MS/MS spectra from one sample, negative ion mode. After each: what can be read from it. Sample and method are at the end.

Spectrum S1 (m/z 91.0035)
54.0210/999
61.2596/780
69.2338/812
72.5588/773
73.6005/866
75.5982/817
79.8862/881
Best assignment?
Best ion formula, uncertain: C2H3O4-. A better scan would help confirm this. Much of the strong signal is not assigned to this ion. RT = 151 s Energy setting: 35.

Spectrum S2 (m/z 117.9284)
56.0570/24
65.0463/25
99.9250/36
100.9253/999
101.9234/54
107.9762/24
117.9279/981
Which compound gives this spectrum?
Likely inorganic or metal-containing ion. A better scan would help confirm this. (p = 0.78). RT = 155 s Energy setting: 35.

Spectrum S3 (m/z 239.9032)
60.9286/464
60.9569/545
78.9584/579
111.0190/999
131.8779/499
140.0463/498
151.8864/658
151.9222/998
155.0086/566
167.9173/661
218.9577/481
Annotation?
Likely inorganic or metal-containing ion. (p = 0.65). RT = 152 s Energy setting: 35.

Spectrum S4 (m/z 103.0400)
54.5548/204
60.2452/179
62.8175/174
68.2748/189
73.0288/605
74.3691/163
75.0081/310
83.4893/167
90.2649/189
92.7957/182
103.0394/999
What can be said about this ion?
The ion is C4H7O3-. RT = 151 s Energy setting: 35.

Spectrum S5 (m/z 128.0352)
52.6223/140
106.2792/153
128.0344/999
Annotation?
Best ion formula, uncertain: C5H6NO3-. A better scan would help confirm this. RT = 152 s Energy setting: 35.

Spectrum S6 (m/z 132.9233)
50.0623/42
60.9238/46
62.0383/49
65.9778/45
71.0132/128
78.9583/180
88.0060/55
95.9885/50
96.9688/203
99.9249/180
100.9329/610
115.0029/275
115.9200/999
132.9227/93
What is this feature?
Likely inorganic or metal-containing ion. (p = 0.80) The spectrum may be mixed. RT = 156 s Energy setting: 35.

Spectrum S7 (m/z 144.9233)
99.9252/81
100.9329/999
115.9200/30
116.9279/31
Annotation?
Likely inorganic or metal-containing ion. (p = 0.80). RT = 150 s Energy setting: 35.

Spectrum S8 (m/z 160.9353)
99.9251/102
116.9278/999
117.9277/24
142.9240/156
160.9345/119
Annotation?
Likely inorganic or metal-containing ion. (p = 0.80). RT = 149 s Energy setting: 35.

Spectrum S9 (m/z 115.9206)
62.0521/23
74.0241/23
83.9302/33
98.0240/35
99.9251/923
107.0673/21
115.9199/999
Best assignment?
Likely inorganic or metal-containing ion. A better scan would help confirm this. (p = 0.78). RT = 149 s Energy setting: 35.

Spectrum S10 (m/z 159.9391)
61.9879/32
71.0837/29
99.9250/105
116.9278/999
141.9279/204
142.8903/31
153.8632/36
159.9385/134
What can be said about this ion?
Likely inorganic or metal-containing ion. (p = 0.80). RT = 152 s Energy setting: 35.

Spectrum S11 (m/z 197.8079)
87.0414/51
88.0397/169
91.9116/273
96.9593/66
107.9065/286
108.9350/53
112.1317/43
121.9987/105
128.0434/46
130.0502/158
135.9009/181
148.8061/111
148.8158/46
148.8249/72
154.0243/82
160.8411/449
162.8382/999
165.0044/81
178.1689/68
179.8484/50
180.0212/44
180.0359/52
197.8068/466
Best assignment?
Likely inorganic or metal-containing ion. (p = 0.80). RT = 154 s Energy setting: 35.

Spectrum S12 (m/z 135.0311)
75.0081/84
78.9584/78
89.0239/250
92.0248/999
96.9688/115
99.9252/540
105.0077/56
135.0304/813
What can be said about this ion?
The ion is C5H3N4O-. A better scan would help confirm this. (p = 0.97) The spectrum may be mixed. RT = 150 s Energy setting: 35.
Peak formulas, by exact mass: 135.0304 precursor; 92.0248 C4H2N3- (HNCO lost)

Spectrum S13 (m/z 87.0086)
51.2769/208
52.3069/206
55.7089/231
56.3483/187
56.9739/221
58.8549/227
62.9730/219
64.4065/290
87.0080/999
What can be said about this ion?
Best ion formula, uncertain: C3H3O3-. This ion alone may not settle the call. Much of the strong signal is not assigned to this ion. RT = 153 s Energy setting: 35.

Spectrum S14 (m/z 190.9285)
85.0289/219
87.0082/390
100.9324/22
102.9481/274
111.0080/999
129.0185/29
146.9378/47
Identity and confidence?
Likely inorganic or metal-containing ion. (p = 0.80) The spectrum may be mixed. RT = 150 s Energy setting: 35.

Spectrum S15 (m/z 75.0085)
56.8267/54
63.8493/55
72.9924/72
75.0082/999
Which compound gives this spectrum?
The ion is C2H3O3-. A better scan would help confirm this. RT = 154 s Energy setting: 35.

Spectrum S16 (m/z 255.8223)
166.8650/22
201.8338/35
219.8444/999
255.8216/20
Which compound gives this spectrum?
Likely inorganic or metal-containing ion. (p = 0.80). RT = 154 s Energy setting: 35.

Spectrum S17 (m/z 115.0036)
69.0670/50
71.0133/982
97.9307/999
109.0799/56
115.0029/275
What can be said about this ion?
Best ion formula, uncertain: C4H3O4-. Possibly formed in the source. RT = 151 s Energy setting: 35.

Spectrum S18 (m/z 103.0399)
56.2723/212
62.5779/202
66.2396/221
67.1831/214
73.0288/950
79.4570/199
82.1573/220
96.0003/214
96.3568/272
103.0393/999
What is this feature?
The ion is C4H7O3-. A better scan would help confirm this. RT = 157 s Energy setting: 35.

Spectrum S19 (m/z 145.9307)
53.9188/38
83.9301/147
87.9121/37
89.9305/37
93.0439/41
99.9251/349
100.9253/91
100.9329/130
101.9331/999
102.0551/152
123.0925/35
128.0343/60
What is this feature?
Likely inorganic or metal-containing ion. (p = 0.80). RT = 155 s Energy setting: 35.

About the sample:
Sample origin: Homo sapiens
Acquired on: Thermo Fusion Tribrid Orbitrap
Study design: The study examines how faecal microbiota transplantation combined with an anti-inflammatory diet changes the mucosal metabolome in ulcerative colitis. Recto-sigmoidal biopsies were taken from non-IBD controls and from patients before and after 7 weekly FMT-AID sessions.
This injection: clinical group: ulcerative colitis; treatment: before FMT-AID; material: colon biopsy; chromatography: Reversed phase; ACQUITY UPLC CSH C18 (100 x 1 mm, 1.7 um); factor: Pre-FMT
Dataset: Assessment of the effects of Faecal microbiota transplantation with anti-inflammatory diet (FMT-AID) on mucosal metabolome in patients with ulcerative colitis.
